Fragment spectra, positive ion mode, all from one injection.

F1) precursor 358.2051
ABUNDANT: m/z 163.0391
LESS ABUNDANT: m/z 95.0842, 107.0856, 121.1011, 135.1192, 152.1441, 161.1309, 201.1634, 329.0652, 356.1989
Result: Tentative composition C18H32NO4S+. Estimated probability 0.61. It comes off at 291 s.
Peaks: 107.0856 = C8H11+ | 121.1011 = C9H13+ | 152.1441 = C10H18N+ | 163.0391 = C9H7O3+ | 201.1634 = C15H21+

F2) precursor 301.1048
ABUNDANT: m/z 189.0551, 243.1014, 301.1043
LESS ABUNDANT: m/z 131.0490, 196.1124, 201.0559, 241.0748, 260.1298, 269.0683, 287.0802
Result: [M+Na]+ of C15H18O5; best candidate, uncertain: Meranzin, COc1ccc2ccc(=O)oc2c1CC(O)C(C)(C)O. Estimated probability 0.62. It comes off at 291 s.
Possible structures for C15H18O5 [M+Na]+ (probability): Meranzin, COc1ccc2ccc(=O)oc2c1CC(O)C(C)(C)O (0.62) | other (0.38)
Peaks: 131.0490 = C9H7O+ | 189.0551 = C11H9O3+ | 243.1014 = C15H15O3+ (H3NaO2 lost) | 301.1043 = C15H18NaO5+ precursor

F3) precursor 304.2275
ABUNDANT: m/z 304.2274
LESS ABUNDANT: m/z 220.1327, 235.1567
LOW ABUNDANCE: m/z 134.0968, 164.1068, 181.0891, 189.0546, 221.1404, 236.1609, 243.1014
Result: Tentative composition C19H30NO2+. Estimated probability 0.69. It comes off at 296 s.
Peaks: 134.0968 = C9H12N+ | 164.1068 = C10H14NO+ | 220.1327 = C13H18NO2+ (C6H12 lost) | 235.1567 = C14H21NO2+• | 304.2274 = C19H30NO2+ precursor

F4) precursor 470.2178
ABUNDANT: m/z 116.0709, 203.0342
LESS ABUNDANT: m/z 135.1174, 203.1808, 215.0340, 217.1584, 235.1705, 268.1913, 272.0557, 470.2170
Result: Tentative composition C26H32NO7+. Estimated probability 0.74. It comes off at 302 s.
Peaks: 116.0709 = C5H10NO2+ | 135.1174 = C10H15+ | 203.0342 = C11H7O4+ | 215.0340 = C12H7O4+ | 217.1584 = C15H21O+ | 268.1913 = C15H26NO3+ | 272.0557 = C14H10NO5+ | 470.2170 = C26H32NO7+ precursor

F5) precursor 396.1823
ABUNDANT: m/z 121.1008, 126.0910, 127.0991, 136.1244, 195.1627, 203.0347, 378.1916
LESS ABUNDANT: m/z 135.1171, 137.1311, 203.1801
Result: Small ions: 135.1171 C10H15+, 121.1008 C9H13+. It comes off at 307 s.

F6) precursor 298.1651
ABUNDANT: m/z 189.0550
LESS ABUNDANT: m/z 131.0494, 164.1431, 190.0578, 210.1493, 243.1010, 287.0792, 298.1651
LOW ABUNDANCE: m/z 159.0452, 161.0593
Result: Small ions: 164.1431 C11H18N+. Tentative formulas, best first: C15H24NO5+ (37% of fragment height). It comes off at 309 s.

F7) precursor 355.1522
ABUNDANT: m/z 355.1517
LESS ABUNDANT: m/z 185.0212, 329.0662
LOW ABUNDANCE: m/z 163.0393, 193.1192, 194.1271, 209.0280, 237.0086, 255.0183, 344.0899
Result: [M+Na]+ of C19H24O5; best candidate, uncertain: Marmin, CC(=CCOc1ccc2ccc(=O)oc2c1)CCC(O)C(C)(C)O. Class: Coumarins and derivatives. Estimated probability 0.65. It comes off at 311 s.
Possible structures for C19H24O5 [M+Na]+ (probability): Marmin, CC(=CCOc1ccc2ccc(=O)oc2c1)CCC(O)C(C)(C)O (0.65) | other (0.35)
Peaks: 163.0393 = C9H7O3+ | 185.0212 = C9H6NaO3+ | 193.1192 = C10H18NaO2+ | 355.1517 = C19H24NaO5+ precursor

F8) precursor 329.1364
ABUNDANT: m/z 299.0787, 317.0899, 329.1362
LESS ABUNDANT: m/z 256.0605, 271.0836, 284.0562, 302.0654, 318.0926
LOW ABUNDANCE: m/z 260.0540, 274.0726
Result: Ion formula C17H22NaO5+; adduct and structure open. Another ion of the same compound would help confirm this. Some main peaks are unassigned, so the spectrum may be mixed. It comes off at 324 s.

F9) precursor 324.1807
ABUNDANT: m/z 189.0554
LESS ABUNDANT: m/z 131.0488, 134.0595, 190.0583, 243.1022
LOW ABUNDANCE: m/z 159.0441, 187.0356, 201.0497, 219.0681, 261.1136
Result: Ion formula C17H26NO5+; adduct and structure open. Some main peaks are unassigned, so the spectrum may be mixed. It comes off at 325 s.

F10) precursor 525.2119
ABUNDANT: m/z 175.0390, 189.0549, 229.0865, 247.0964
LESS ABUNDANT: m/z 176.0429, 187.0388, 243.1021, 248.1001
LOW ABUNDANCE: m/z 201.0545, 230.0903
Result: Ion C29H33O9+, likely [M+H]+ of C29H32O9; structure open. Class: Coumarins and derivatives. Estimated probability 0.89. It comes off at 328 s.
Possible structures for C29H32O9 [M+H]+ (probability): COc1ccc2ccc(=O)oc2c1CC(OC(Cc1c(O)ccc2ccc(=O)oc12)C(C)(C)O)C(C)(C)O (in silico) (0.16) | other (0.84)
Peaks: 175.0390 = C10H7O3+ | 187.0388 = C11H7O3+ | 189.0549 = C11H9O3+ | 201.0545 = C12H9O3+ | 229.0865 = C14H13O3+ | 243.1021 = C15H15O3+ | 247.0964 = C14H15O4+

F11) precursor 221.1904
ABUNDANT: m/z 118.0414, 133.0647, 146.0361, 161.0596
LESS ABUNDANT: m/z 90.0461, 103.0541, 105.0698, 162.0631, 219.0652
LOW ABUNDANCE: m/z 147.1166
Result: Ion C15H25O+, likely [M+H]+ of C15H24O; structure open. Some main peaks are unassigned, so the spectrum may be mixed. It comes off at 338 s.

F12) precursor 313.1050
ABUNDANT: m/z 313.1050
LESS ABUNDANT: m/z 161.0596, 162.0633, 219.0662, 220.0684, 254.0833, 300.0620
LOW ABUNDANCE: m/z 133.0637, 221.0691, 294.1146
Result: Tentative composition C16H18NaO5+. It comes off at 339 s.

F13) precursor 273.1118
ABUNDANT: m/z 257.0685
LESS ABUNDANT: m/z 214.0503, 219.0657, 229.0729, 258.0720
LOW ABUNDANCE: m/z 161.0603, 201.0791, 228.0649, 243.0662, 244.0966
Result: Tentative composition C16H17O4+. Another ion of the same compound would help confirm this. Some main peaks are unassigned, so the spectrum may be mixed. It comes off at 341 s.

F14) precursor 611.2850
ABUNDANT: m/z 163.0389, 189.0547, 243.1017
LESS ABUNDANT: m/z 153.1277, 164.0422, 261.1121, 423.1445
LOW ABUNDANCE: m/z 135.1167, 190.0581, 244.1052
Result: Ion C34H43O10+, likely [M+H]+ of C34H42O10; structure open. Estimated probability 0.72. It comes off at 347 s.
Peaks: 135.1167 = C10H15+ | 153.1277 = C10H17O+ | 163.0389 = C9H7O3+ | 189.0547 = C11H9O3+ | 243.1017 = C15H15O3+ | 261.1121 = C15H17O4+ | 423.1445 = C24H23O7+

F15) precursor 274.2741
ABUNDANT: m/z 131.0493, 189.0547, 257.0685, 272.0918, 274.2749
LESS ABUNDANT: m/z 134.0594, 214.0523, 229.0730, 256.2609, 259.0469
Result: Ion formula C16H36NO2+; adduct and structure open. Some main peaks are unassigned, so the spectrum may be mixed. It comes off at 348 s.

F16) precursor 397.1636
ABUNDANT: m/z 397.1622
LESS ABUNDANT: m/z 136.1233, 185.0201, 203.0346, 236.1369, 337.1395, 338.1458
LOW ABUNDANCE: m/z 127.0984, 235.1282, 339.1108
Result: Tentative composition C21H26NaO6+. It comes off at 353 s.

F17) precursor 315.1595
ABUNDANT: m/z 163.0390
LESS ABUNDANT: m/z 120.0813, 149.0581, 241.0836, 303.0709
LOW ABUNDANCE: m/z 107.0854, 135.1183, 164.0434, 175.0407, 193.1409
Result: Small ions: 120.0813 C8H10N+, 107.0854 C8H11+. Often a marker: 120.0813 (phenylalanine immonium); isomers are possible. It comes off at 358 s.

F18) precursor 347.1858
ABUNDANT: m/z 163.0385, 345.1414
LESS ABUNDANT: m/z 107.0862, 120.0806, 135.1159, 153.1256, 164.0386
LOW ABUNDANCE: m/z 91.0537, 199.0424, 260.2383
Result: Small ions: 120.0806 C8H10N+, 91.0537 C7H7+. It comes off at 359 s.

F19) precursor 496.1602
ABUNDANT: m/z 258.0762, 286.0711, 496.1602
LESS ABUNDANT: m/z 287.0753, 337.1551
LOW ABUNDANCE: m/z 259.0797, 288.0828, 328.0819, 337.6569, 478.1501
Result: Ion C26H26NO9+, likely [M+H]+ of C26H25NO9; structure open. Estimated probability 0.78. It comes off at 360 s.
Possible structures for C26H25NO9 [M+H]+ (probability): COc1cc(O)c2c(=O)c3ccc4c(c3n(C)c2c1)OC(CO)C(c1cc(OC)c(O)c(OC)c1)O4 (in silico) (0.14) | other (0.86)
Peaks: 258.0762 = C14H12NO4+ | 286.0711 = C15H12NO5+ | 478.1501 = C26H24NO8+ (H2O lost) | 496.1602 = C26H26NO9+ precursor

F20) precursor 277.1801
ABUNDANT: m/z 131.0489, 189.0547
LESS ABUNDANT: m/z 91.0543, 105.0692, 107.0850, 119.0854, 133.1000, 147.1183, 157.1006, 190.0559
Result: Ion C17H25O3+, likely [M+H]+ of C17H24O3; structure open. It comes off at 361 s.

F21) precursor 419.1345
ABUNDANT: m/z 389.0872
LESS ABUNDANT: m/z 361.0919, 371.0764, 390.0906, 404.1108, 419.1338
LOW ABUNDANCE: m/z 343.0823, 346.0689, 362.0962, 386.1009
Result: [M+H]+ of C21H22O9; a weak lead is 7-Hydroxy-3,3',4',5,6,8-hexamethoxyflavone, COc1ccc(-c2oc3c(OC)c(O)c(OC)c(OC)c3c(=O)c2OC)cc1OC or something close to it. Class: Flavonoids. Estimated probability 0.53. It comes off at 363 s.
Possible structures for C21H22O9 [M+H]+ (probability): COc1ccc(-c2oc3c(OC)c(OC)c(OC)c(O)c3c(=O)c2OC)cc1OC (0.30) | Natsudaidain, COc1ccc(-c2oc3c(OC)c(OC)c(OC)c(OC)c3c(=O)c2O)cc1OC (0.07) | 7-Hydroxy-3,3',4',5,6,8-hexamethoxyflavone, COc1ccc(-c2oc3c(OC)c(O)c(OC)c(OC)c3c(=O)c2OC)cc1OC (0.05) | Gardenin A, COc1cc(-c2cc(=O)c3c(O)c(OC)c(OC)c(OC)c3o2)cc(OC)c1OC (0.03) | other (0.55)
Peaks: 343.0823 = C18H15O7+ (C3H8O2 lost) | 361.0919 = C18H17O8+ (C3H6O lost) | 371.0764 = C19H15O8+ (C2H8O lost) | 389.0872 = C19H17O9+ (C2H6 lost) | 404.1108 = C20H20O9+• | 419.1338 = C21H23O9+ precursor

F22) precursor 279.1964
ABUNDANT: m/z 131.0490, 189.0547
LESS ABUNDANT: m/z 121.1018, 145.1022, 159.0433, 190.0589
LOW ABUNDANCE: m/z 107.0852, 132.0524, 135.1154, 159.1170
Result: Small ions: 159.1170 C12H15+, 121.1018 C9H13+, 107.0852 C8H11+. It comes off at 372 s.

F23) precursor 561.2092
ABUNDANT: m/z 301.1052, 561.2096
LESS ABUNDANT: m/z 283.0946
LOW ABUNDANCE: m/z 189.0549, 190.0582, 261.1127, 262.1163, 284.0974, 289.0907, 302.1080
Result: Ion C30H34NaO9+, likely [M+Na]+ of C30H34O9; structure open. Estimated probability 0.83. It comes off at 373 s.
Possible structures for C30H34O9 [M+Na]+ (probability): COc1ccc2c(c1CC(O)C(C)(C)O)OC1(C=C2)OC(Cc2c(OC)ccc3ccc(=O)oc23)C(C)(C)O1 (0.22) | COc1ccc2ccc(=O)oc2c1CC(OC(Cc1c(OC)ccc2ccc(=O)oc12)C(C)(C)O)C(C)(C)O (in silico) (0.07) | C=C(C(=O)OC1CC(=O)C(C2OC(=O)C(=C)C2CCC(C)=O)=C1C)C(C=C1C(=O)C=CC1(C)O)CCC(C)=O (0.06) | other (0.65)
Peaks: 189.0549 = C11H9O3+ | 261.1127 = C15H17O4+ | 283.0946 = C15H16NaO4+ | 289.0907 = C12H17O8+ | 301.1052 = C15H18NaO5+ | 561.2096 = C30H34NaO9+ precursor

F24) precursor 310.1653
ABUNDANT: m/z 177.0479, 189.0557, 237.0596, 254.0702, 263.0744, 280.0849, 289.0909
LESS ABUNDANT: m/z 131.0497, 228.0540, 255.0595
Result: Tentative composition C16H24NO5+. This spectrum alone may not be enough to confirm it. Some main peaks are unassigned, so the spectrum may be mixed. It comes off at 374 s.

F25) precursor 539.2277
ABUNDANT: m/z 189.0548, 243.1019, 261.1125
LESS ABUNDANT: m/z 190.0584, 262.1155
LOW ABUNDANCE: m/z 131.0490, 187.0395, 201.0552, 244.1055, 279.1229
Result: Tentative composition C30H35O9+. Estimated probability 0.59. It comes off at 375 s.
Possible structures for C30H34O9 [M+H]+ (probability): COc1ccc2ccc(=O)oc2c1CC(OC(Cc1c(OC)ccc2ccc(=O)oc12)C(C)(C)O)C(C)(C)O (in silico) (0.11) | COc1ccc2c(c1CC(O)C(C)(C)O)OC1(C=C2)OC(Cc2c(OC)ccc3ccc(=O)oc23)C(C)(C)O1 (0.06) | other (0.83)
Peaks: 189.0548 = C11H9O3+ | 243.1019 = C15H15O3+ | 261.1125 = C15H17O4+

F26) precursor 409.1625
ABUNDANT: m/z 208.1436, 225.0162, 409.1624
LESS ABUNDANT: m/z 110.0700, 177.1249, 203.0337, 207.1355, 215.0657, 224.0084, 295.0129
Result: Ion formula C22H26NaO6+; adduct and structure open. Estimated probability 1.00. It comes off at 379 s.
Peaks: 177.1249 = C10H18NaO+ | 203.0337 = C11H7O4+ | 207.1355 = C11H20NaO2+ | 225.0162 = C11H6NaO4+ | 409.1624 = C22H26NaO6+ precursor

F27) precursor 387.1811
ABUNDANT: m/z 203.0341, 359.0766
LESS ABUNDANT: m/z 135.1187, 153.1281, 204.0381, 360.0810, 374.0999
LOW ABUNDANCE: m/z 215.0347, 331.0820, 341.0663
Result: Ion C22H27O6+, likely [M+H]+ of C22H26O6; structure open. Some main peaks are unassigned, so the spectrum may be mixed. It comes off at 381 s.

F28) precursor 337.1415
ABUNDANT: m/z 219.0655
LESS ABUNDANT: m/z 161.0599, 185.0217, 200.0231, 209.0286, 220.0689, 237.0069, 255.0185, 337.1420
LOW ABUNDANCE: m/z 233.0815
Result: Reads as calcium adduct ion (CaC12H27NO7+). Estimated probability 0.53. It comes off at 383 s.

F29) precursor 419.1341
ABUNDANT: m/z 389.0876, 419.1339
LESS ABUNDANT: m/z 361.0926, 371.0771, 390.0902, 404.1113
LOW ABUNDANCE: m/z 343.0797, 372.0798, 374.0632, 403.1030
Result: [M+H]+ of C21H22O9; a weak lead is 7-Hydroxy-3,3',4',5,6,8-hexamethoxyflavone, COc1ccc(-c2oc3c(OC)c(O)c(OC)c(OC)c3c(=O)c2OC)cc1OC or something close to it. Class: Flavonoids. Estimated probability 0.53. It comes off at 390 s.
Possible structures for C21H22O9 [M+H]+ (probability): COc1ccc(-c2oc3c(OC)c(OC)c(OC)c(O)c3c(=O)c2OC)cc1OC (0.30) | Natsudaidain, COc1ccc(-c2oc3c(OC)c(OC)c(OC)c(OC)c3c(=O)c2O)cc1OC (0.07) | 7-Hydroxy-3,3',4',5,6,8-hexamethoxyflavone, COc1ccc(-c2oc3c(OC)c(O)c(OC)c(OC)c3c(=O)c2OC)cc1OC (0.05) | Gardenin A, COc1cc(-c2cc(=O)c3c(O)c(OC)c(OC)c(OC)c3o2)cc(OC)c1OC (0.03) | other (0.55)
Peaks: 361.0926 = C18H17O8+ (C3H6O lost) | 371.0771 = C19H15O8+ (C2H8O lost) | 389.0876 = C19H17O9+ (C2H6 lost) | 403.1030 = C20H19O9+ (CH4 lost) | 404.1113 = C20H20O9+• | 419.1339 = C21H23O9+ precursor

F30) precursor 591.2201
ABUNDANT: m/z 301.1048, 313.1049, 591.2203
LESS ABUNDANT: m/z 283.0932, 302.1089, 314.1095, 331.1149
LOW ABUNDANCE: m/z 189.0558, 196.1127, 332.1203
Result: Ion C31H36NaO10+, likely [M+Na]+ of C31H36O10; structure open. Estimated probability 0.86. It comes off at 390 s.
Peaks: 283.0932 = C15H16NaO4+ | 301.1048 = C15H18NaO5+ | 313.1049 = C16H18NaO5+ | 331.1149 = C16H20NaO6+ | 591.2203 = C31H36NaO10+ precursor

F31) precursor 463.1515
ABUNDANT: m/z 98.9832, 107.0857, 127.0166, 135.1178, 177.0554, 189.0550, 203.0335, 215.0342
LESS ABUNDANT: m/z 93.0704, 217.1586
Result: Small ions: 107.0857 C8H11+, 93.0704 C7H9+. It comes off at 390 s.

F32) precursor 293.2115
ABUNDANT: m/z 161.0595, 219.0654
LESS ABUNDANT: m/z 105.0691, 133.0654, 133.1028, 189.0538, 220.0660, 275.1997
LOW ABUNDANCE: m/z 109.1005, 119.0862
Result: Neutral losses: H2O to 275.1997. Small ions: 109.1005 C8H13+. It comes off at 394 s.

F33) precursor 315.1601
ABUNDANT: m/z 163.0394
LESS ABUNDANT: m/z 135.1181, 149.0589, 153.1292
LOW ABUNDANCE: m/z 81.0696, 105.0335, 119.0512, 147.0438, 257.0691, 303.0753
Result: Ion formula C19H23O4+; adduct and structure open. A better scan would help confirm this. Estimated probability 0.92. It comes off at 395 s.
Possible structures (probability): CC(=CCOc1ccc2ccc(=O)oc2c1)CCC1OC1(C)C as [M+H]+ (0.10) | Marmin, CC(=CCOc1ccc2ccc(=O)oc2c1)CCC(O)C(C)(C)O as [M+H-H2O]+ (0.10) | C=C(C)C(O)CCC(C)=CCOc1ccc2ccc(=O)oc2c1 as [M+H]+ (0.05) | 7-(8-hydroxy-3,7-dimethylocta-2,6-dienoxy)chromen-2-one, CC(=CCCC(C)=CCOc1ccc2ccc(=O)oc2c1)CO as [M+H]+ (0.03) | other (0.72)
Peaks: 81.0696 = C6H9+ | 105.0335 = C7H5O+ | 147.0438 = C9H7O2+ | 149.0589 = C9H9O2+ | 163.0394 = C9H7O3+

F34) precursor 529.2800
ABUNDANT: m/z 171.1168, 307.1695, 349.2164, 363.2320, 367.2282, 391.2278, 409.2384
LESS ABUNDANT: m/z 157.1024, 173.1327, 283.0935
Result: Ion C30H41O8+, likely [M+H]+ of C30H40O8; structure open. Estimated probability 0.81. It comes off at 398 s.
Peaks: 171.1168 = C13H15+ | 173.1327 = C13H17+ | 307.1695 = C21H23O2+ | 349.2164 = C24H29O2+ | 363.2320 = C25H31O2+ | 367.2282 = C24H31O3+ | 391.2278 = C26H31O3+ | 409.2384 = C26H33O4+

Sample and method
Source given for the study: food metagenome
MS platform: maXis
Run details: extract: ethanol; method: dilution 1x
Dataset: GFOP - Food - Plate16 fruit/veg
Repository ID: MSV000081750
